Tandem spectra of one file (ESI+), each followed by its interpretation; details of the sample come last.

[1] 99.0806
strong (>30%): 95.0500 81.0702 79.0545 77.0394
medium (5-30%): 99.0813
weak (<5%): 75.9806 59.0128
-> Ion C6H11O+, likely [M+H]+ of C6H10O; structure open. RT 0.0 min.

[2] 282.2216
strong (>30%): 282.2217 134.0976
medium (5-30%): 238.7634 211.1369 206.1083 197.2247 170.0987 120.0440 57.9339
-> Likely DBDPA, CC(C)(C)c1ccc(Nc2ccc(C(C)(C)C)cc2)cc1 (C20H27N, [M+H]+). Class: Benzene and substituted derivatives. RT 0.1 min.
Candidates for C20H27N [M+H]+, with the chance of each: DBDPA, CC(C)(C)c1ccc(Nc2ccc(C(C)(C)C)cc2)cc1, p=0.72 | N-phenyl-4-(2,4,4-trimethylpentan-2-yl)aniline, CC(C)(C)CC(C)(C)c1ccc(Nc2ccccc2)cc1, p=0.08 | not listed, p=0.20
Annotated peaks: 282.2217 precursor | 211.1369 C15H17N+• | 134.0976 C9H12N+

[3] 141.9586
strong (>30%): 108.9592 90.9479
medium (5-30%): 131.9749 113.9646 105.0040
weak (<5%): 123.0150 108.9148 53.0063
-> Likely inorganic or metal-containing ion. RT 0.3 min.

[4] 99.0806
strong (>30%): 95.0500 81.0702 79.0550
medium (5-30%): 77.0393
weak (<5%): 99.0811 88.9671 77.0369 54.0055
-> Ion C6H11O+, likely [M+H]+ of C6H10O; structure open. RT 0.4 min.

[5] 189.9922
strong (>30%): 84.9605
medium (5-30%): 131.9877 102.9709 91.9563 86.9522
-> Likely inorganic or metal-containing ion. This scan alone may not settle the call. RT 0.5 min.

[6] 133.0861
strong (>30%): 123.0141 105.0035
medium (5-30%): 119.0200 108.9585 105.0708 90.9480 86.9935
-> Tentative composition C6H13O3+. Much of the strong signal is not assigned to this ion. RT 0.5 min.

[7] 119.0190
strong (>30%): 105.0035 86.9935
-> Probably not a sample metabolite as such: magnesium adduct ion, MgC2H7O4+. This scan alone may not settle the call. RT 0.5 min.

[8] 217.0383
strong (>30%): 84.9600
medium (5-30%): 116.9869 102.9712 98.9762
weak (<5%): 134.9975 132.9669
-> Likely inorganic or metal-containing ion. RT 0.5 min.

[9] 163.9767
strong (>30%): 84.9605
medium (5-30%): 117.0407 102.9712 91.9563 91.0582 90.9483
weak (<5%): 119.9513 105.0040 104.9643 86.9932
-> Likely inorganic or metal-containing ion. RT 0.5 min.

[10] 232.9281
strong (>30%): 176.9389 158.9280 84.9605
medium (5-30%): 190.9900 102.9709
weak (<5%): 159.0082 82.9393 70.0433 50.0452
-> Likely inorganic or metal-containing ion. RT 0.5 min.

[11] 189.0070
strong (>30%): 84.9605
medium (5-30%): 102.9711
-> Likely inorganic or metal-containing ion. RT 0.5 min.

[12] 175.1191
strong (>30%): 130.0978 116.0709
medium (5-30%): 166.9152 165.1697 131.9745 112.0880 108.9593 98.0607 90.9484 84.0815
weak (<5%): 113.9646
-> Likely Arginine, NC(N)=NCCCC(N)C(=O)O (C6H14N4O2, [M+H]+). Class: Carboxylic acids and derivatives. RT 0.6 min.
Candidates for C6H14N4O2 [M+H]+, with the chance of each: Arginine, NC(N)=NCCCC(N)C(=O)O, p=0.88 | not listed, p=0.12
Annotated peaks: 130.0978 C5H12N3O+ loss of CH3NO | 116.0709 C5H10NO2+ from *CCCC(N)C(=O)O | 112.0880 C5H10N3+ loss of CH5NO2 | 98.0607 C5H8NO+ loss of CH7N3O | 84.0815 C5H10N+ loss of CH5N3O2

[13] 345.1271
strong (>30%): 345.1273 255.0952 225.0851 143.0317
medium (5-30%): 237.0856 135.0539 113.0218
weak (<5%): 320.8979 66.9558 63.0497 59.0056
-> Ion C12H22N2NaO8+, likely [M+Na]+ of C12H22N2O8; structure open. RT 0.6 min.
Candidates for C12H22N2O8 [M+Na]+, with the chance of each: OCC(O)C(O)C(O)C1C=NC(C(O)C(O)C(O)CO)C=N1, p=0.13 | not listed, p=0.87
Annotated peaks: 345.1273 precursor | 237.0856 C9H14N2NaO4+ | 225.0851 C8H14N2NaO4+ | 143.0317 C4H8NaO4+ | 135.0539 C5H8N2NaO+ | 113.0218 C3H6NaO3+

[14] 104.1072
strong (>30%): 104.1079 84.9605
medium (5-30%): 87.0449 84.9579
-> Tentative composition C5H14NO+. May be an in-source fragment. RT 0.7 min.

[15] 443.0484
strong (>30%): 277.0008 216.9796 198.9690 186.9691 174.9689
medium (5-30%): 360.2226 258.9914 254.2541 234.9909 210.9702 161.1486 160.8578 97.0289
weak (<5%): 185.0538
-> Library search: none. No formula scored well. Fragments with one fitting formula: 97.0289 C5H5O2+. RT 0.8 min.

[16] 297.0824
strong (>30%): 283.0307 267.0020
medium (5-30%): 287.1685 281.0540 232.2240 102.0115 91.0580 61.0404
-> Probably not a sample metabolite as such: iron adduct ion, FeC10H25O4S+. RT 0.8 min.

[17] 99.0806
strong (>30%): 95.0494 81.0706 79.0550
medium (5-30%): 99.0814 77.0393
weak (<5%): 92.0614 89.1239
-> Ion C6H11O+, likely [M+H]+ of C6H10O; structure open. RT 0.9 min.

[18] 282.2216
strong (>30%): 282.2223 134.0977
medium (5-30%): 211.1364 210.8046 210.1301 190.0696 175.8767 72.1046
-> Ion C20H28N+, likely [M+H]+ of C20H27N; structure open. RT 1.2 min.
Candidates for C20H27N [M+H]+, with the chance of each: N-phenyl-4-(2,4,4-trimethylpentan-2-yl)aniline, CC(C)(C)CC(C)(C)c1ccc(Nc2ccccc2)cc1, p=0.11 | not listed, p=0.89
Annotated peaks: 282.2223 precursor | 211.1364 C15H17N+• | 134.0977 C9H12N+

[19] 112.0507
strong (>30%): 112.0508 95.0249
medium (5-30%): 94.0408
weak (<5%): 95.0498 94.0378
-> Tentatively Cytosine, N=c1ccnc(O)[nH]1 (C4H5N3O, [M+H]+). RT 1.2 min.
Candidates for C4H5N3O [M+H]+, with the chance of each: Cytosine, N=c1ccnc(O)[nH]1, p=0.70 | not listed, p=0.30
Annotated peaks: 112.0508 precursor | 95.0249 C4H3N2O+ loss of NH3 | 94.0408 C4H4N3+ loss of H2O

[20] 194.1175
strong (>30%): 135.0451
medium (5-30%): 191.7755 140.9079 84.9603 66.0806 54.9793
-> Composition C11H16NO2+; not identified further. Much of the strong signal is not assigned to this ion. RT 1.3 min.

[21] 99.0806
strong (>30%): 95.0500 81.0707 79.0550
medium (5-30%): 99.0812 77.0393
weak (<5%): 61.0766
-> Ion C6H11O+, likely [M+H]+ of C6H10O; structure open. RT 1.6 min.

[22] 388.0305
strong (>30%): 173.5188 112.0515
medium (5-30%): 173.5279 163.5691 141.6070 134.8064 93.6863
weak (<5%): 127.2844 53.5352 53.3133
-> Tentatively 2'-deoxycytidine 5'-diphosphate, Nc1ccn(C2CC(O)C(COP(=O)(O)OP(=O)(O)O)O2)c(=O)n1 (C9H15N3O10P2, [M+H]+). This scan alone may not settle the call. RT 1.9 min.
Candidates for C9H15N3O10P2 [M+H]+, with the chance of each: 2'-deoxycytidine 5'-diphosphate, Nc1ccn(C2CC(O)C(COP(=O)(O)OP(=O)(O)O)O2)c(=O)n1, p=0.67 | 2'-Deoxycytidine 3',5'-diphosphate, Nc1ccn(C2CC(OP(=O)(O)O)C(COP(=O)(O)O)O2)c(=O)n1, p=0.05 | CC1OC(n2ccc(N)nc2=O)C(O)C1OP(=O)(O)OP(=O)(O)O, p=0.03 | not listed, p=0.25
Annotated peaks: 112.0515 C4H6N3O+

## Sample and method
Mass spectrometer: Thermo Fusion
Run type: standard
Material: metabolite standards
Study: THSTI Mass Spectral Library for Metabolomics
